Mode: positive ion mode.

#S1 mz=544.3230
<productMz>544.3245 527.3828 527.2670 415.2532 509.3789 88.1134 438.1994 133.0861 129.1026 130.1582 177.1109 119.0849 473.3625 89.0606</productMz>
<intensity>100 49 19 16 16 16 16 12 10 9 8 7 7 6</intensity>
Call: Fragments with one fitting formula: 130.1582 C8H20N+, 119.0849 C9H11+, 89.0606 C4H9O2+. tR 46 s.

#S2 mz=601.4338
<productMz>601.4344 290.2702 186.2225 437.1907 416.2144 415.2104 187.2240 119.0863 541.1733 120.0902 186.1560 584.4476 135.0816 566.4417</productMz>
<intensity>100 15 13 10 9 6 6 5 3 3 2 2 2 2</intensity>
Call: Fragments with one fitting formula: 135.0816 C9H11O+, 119.0863 C9H11+. tR 47 s.

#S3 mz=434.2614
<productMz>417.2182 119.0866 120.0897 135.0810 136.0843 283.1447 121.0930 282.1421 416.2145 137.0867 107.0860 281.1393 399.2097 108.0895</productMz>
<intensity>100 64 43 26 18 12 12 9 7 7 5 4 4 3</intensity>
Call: Fragments with one fitting formula: 135.0810 C9H11O+, 119.0866 C9H11+, 107.0860 C8H11+. tR 43 s.

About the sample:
Organism: Homo sapiens
Material: plasma
Method: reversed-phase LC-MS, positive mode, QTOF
Treatment: rest
Clinical group: scleroderma with PAH
Study: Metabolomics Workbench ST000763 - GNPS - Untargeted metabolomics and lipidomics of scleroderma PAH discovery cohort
